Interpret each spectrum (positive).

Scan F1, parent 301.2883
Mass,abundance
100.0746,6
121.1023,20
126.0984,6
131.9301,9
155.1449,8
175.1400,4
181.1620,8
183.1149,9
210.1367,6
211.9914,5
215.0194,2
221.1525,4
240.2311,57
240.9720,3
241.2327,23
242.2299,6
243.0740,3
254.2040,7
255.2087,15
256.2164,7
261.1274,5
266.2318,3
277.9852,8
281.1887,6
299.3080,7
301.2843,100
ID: Tentative composition C17H37N2O2+. This scan alone may not settle the call. Retention time: 286 s.

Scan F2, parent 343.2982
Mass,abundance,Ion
98.0557,8,
123.1123,7,
144.0711,14,
171.0865,6,
183.1780,5,
226.2157,20,C14H28NO+ (C5H11NO2 lost)
228.1195,12,
240.2344,100,C15H30NO+ (C4H9NO2 lost)
241.2367,34,
257.9582,3,
269.1909,6,
270.0528,2,
271.0609,6,
273.1873,6,
280.2065,4,
287.0219,6,
297.1191,5,
298.1736,7,
299.1593,1,
305.2025,3,
306.2102,6,
307.1882,6,
310.3218,4,
341.2820,10,
ID: Composition C19H39N2O3+; not identified further. Likely class: Carboxylic acids and derivatives. This scan alone may not settle the call. Confidence 0.97. Retention time: 286 s.

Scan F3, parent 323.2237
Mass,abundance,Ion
113.0855,5,
115.1001,5,
127.1151,5,
137.9898,6,
157.1004,6,C12H13+ (C7H18O4 lost)
161.1308,10,C12H17+ (C7H14O4 lost)
173.1337,76,C13H17+ (C6H14O4 lost)
174.1330,11,
179.1477,5,
185.1350,6,
187.1438,4,
190.9874,4,
192.1369,4,
193.1220,7,C12H17O2+ (C7H14O2 lost)
193.1583,3,C13H21O+ (C6H10O3 lost)
199.1419,6,
207.1384,5,C13H19O2+ (C6H12O2 lost)
213.2120,4,
213.8130,4,
237.1426,4,
241.1943,14,C18H25+ (CH6O4 lost)
243.2076,4,C18H27+ (CH4O4 lost)
259.2054,61,C18H27O+ (CH2O2 + H2O lost)
259.2816,6,
261.2177,5,
265.1042,4,
277.2163,8,C18H29O2+ (CH2O2 lost)
279.1917,6,
287.2029,17,C19H27O2+ (2 H2O lost)
304.2898,5,
305.2099,16,C19H29O3+ (H2O lost)
306.2158,12,
317.1225,5,
321.2072,4,
321.2498,4,
323.2216,100,C19H31O4+ (precursor)
ID: Tentative composition C19H31O4+. Confidence 0.79. Retention time: 287 s.

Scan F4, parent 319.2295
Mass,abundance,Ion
109.0670,3,
109.1032,8,
121.1028,6,C9H13+ (C11H18O3 lost)
123.1227,4,
147.1167,3,
151.1108,8,C10H15O+ (C10H16O2 lost)
151.1518,3,
165.1274,3,C11H17O+ (C9H14O2 lost)
179.1075,2,
193.1204,11,C12H17O2+ (C8H14O lost)
199.1477,13,C15H19+ (C5H12O3 lost)
200.1496,3,
212.2373,66,
213.1620,5,C16H21+ (C4H10O3 lost)
213.2414,13,
214.2485,3,
215.1751,4,
217.1243,5,C14H17O2+ (C6H14O lost)
217.1712,5,
227.1442,4,
229.1956,3,C17H25+ (C3H6O3 lost)
245.1553,6,C16H21O2+ (C4H10O lost)
245.2242,5,C18H29+ (C2H2O3 lost)
255.2109,23,C19H27+ (CH2O2 + H2O lost)
256.2189,8,
257.2213,3,
263.1614,10,C16H23O3+ (C4H8 lost)
273.2191,76,C19H29O+ (CH2O2 lost)
274.2210,10,
283.2118,3,
290.2174,3,
301.2147,59,C20H29O2+ (H2O lost)
302.2196,11,
303.2253,5,
317.2062,3,
319.2286,100,C20H31O3+ (precursor)
ID: Tentative composition C20H31O3+. Confidence 0.80. Retention time: 288 s.
Possible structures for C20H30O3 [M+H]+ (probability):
- 0.18 Isosteviol, CC12CCC3C(CCC4C(C)(C(=O)O)CCCC34C)(CC1=O)C2
- 0.82 not listed

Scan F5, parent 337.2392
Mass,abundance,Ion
95.0897,16,
109.1029,30,C8H13+
111.1093,17,
125.0972,12,C8H13O+
163.1485,11,C12H19+ (C8H14O4 lost)
169.0969,11,
177.1266,9,C12H17O+ (C8H16O3 lost)
183.1185,14,C14H15+ (C6H18O4 lost)
193.1178,48,
211.1447,10,
213.1612,10,
236.1387,13,
245.1568,15,
245.2256,80,C18H29+ (C2H4O4 lost)
246.2119,11,
253.1535,10,
254.1904,15,
255.2091,17,C19H27+ (CH6O4 lost)
256.2124,16,
273.2202,50,C19H29O+ (CH2O2 + H2O lost)
274.2272,35,
275.2070,13,
291.1218,11,
291.2369,48,
295.1904,11,C17H27O4+ (C3H6 lost)
301.2193,31,C20H29O2+ (2 H2O lost)
302.2270,13,
308.8979,10,
312.1162,11,
317.1729,9,
317.2056,25,
318.2249,29,
319.2250,100,C20H31O3+ (H2O lost)
320.2231,37,
320.2551,10,
337.2360,66,C20H33O4+ (precursor)
ID: Likely formula C20H32O4 ([M+H]+, ion C20H33O4+). Confidence 0.70. Retention time: 288 s.

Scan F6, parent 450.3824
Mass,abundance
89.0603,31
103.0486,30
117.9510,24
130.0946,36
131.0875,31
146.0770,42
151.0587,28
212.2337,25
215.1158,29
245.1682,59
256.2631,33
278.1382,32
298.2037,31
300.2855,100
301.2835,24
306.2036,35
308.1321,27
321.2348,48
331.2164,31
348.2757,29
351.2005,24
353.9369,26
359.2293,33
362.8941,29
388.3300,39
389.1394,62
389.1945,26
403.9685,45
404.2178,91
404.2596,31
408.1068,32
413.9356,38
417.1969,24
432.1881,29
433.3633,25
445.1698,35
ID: By mass alone: 103.0486 C3H7N2O2+, 89.0603 C4H9O2+. Possible markers: 89.0603 (polyethylene glycol unit). Retention time: 293 s.

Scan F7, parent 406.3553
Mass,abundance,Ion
91.0553,1,C7H7+
100.0755,1,
212.2375,17,C14H30N+ (C8H18O5 lost)
213.2393,2,
227.1321,1,
238.2140,1,
253.2604,1,
254.2237,1,
254.2433,1,
269.1785,1,
335.2732,1,
351.2547,1,
371.1937,1,
389.2428,1,
404.3238,1,
406.3514,100,C22H48NO5+ (precursor)
ID: Likely formula C22H47NO5 ([M+H]+, ion C22H48NO5+). This scan alone may not settle the call. Confidence 0.80. Retention time: 298 s.
Possible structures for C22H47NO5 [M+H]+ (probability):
- 0.17 CCCCCCCCCCCCNCCOCCOCCOCCOCCO (in silico)
- 0.83 not listed

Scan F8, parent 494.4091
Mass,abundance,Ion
111.0054,3,
117.0537,1,
133.0858,3,
156.0622,1,
166.0935,1,
177.1335,1,
210.1107,2,
212.2382,51,C14H30N+
213.2400,4,
228.1183,1,
237.1513,2,
242.1452,2,
252.1456,2,C10H22NO6+
253.2596,1,
256.2703,2,
262.0890,1,
282.2305,1,
302.1506,1,
302.9524,1,
348.2448,1,
353.1876,2,
367.1199,1,
368.6998,2,
371.1737,1,
375.1281,1,
376.9453,1,
413.1701,1,
445.2664,1,
453.3232,2,
458.2599,1,
464.2516,1,
471.3105,2,
475.2877,1,
489.7341,1,
492.3873,2,
494.4045,100,C26H56NO7+ (precursor)
ID: Tentative composition C26H56NO7+. This scan alone may not settle the call. Confidence 0.68. Retention time: 300 s.

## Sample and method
Organism: Homo sapiens
Mass spectrometer: maXis
Study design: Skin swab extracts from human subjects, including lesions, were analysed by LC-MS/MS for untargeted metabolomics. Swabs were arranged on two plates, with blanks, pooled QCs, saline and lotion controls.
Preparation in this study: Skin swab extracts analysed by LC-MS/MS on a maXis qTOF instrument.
Material: skin swab extract
Study: skin swabs
Tags: skin swabs, lesions
Repository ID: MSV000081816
